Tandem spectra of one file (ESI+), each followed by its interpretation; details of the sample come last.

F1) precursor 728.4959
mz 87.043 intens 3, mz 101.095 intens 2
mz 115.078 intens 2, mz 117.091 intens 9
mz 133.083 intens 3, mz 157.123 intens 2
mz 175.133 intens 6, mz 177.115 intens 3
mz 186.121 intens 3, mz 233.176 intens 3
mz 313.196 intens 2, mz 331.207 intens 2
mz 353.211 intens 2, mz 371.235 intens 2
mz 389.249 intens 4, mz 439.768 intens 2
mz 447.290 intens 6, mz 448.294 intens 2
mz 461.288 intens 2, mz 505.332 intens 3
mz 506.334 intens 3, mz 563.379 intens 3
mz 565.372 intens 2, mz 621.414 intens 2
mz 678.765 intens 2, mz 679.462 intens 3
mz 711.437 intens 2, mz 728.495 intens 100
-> Low-mass fragments fit 157.123 C9H17O2+, 87.043 C4H7O2+. No formula scored well. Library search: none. Elutes at 9.1 min.

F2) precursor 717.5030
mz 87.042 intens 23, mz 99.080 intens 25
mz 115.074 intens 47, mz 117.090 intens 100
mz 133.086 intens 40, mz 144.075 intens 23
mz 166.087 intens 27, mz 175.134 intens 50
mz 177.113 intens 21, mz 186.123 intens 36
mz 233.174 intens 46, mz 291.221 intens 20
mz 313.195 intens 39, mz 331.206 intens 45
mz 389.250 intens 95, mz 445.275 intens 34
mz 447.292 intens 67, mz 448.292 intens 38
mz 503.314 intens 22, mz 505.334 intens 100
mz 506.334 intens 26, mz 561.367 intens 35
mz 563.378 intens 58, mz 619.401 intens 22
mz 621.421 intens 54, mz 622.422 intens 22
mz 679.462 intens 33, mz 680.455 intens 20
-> Low-mass fragments fit 144.075 C5H10N3O2+, 133.086 C6H13O3+. Possible markers: 133.086 (polyethylene glycol unit). No formula scored well. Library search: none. Elutes at 9.1 min.

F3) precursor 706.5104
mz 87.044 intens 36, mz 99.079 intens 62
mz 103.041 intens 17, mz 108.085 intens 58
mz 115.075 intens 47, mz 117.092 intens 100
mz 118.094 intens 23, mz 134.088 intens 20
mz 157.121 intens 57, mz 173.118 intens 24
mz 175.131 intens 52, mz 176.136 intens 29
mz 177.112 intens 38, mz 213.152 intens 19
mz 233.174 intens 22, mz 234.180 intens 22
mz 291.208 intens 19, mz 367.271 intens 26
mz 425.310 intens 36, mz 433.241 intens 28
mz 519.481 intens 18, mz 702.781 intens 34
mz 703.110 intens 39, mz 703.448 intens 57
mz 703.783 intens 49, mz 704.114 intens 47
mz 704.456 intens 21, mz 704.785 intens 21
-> Low-mass fragments fit 117.092 C6H13O2+, 87.044 C4H7O2+. No formula scored well. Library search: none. Elutes at 9.1 min.

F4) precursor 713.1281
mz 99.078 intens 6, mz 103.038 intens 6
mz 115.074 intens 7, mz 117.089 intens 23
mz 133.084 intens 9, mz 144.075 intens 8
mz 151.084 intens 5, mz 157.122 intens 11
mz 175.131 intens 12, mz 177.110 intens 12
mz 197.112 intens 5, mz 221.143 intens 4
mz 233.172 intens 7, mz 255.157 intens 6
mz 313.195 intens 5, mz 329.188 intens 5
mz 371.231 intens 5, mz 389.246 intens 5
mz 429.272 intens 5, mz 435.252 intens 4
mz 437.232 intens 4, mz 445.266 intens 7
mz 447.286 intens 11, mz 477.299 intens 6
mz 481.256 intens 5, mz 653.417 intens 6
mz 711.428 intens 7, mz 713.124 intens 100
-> Low-mass fragments fit 144.075 C5H10N3O2+, 103.038 C4H7O3+. No formula scored well. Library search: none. Elutes at 9.1 min.

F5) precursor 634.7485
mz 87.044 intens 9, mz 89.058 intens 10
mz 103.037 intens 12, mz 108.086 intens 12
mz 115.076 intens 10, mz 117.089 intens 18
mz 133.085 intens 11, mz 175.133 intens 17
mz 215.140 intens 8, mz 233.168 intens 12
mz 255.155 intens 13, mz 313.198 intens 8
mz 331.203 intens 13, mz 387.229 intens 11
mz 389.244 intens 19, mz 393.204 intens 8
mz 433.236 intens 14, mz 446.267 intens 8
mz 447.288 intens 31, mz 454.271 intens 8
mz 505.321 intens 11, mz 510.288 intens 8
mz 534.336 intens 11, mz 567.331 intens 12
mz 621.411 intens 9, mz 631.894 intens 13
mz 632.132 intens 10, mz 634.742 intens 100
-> Low-mass fragments fit 115.076 C6H11O2+, 87.044 C4H7O2+. No formula scored well. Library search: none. Elutes at 9.1 min.

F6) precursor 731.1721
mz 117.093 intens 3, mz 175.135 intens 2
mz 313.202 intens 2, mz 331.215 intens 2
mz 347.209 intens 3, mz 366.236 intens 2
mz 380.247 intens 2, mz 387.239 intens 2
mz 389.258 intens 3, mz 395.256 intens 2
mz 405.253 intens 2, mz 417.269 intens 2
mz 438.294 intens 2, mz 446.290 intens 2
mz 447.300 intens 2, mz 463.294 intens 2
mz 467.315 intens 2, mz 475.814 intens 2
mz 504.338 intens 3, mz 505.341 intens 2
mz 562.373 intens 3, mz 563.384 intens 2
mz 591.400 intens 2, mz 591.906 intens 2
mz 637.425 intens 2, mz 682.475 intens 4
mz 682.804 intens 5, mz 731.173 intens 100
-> Best ion formula, uncertain: C32H36NaO18+. A better scan would help confirm this. Elutes at 10.7 min.

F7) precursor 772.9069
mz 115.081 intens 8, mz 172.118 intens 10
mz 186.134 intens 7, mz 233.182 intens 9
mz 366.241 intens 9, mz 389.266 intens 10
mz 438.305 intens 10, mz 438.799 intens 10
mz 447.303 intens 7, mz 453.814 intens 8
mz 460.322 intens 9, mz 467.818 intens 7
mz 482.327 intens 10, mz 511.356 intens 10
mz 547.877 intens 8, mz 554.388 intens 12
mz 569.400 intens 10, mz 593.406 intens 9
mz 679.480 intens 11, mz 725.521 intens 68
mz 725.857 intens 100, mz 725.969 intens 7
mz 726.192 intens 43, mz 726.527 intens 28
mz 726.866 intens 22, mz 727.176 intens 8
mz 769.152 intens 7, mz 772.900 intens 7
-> Neutral losses: C2H6O to 726.866. Low-mass fragments fit 172.118 C6H14N5O+. No formula scored well. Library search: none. Elutes at 11.5 min.

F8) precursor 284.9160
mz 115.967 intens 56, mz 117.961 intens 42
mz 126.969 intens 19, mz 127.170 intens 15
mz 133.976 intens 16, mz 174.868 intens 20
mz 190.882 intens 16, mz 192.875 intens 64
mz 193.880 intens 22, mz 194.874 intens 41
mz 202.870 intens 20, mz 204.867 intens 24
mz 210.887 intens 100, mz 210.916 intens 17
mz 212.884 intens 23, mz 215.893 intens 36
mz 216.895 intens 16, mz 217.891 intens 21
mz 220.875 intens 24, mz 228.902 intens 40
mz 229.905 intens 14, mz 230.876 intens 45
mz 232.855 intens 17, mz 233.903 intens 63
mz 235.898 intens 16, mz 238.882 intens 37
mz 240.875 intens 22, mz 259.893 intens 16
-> Likely inorganic or metal-containing ion. A better scan would help confirm this. Estimated probability 0.78. Elutes at 13.5 min.

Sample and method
Organism: Mus musculus
Instrument: maXis
Treatment: drinking water only (control)
Time: day after treatment: d17
Treatment stage: Post-treatment
Material: feces
Method: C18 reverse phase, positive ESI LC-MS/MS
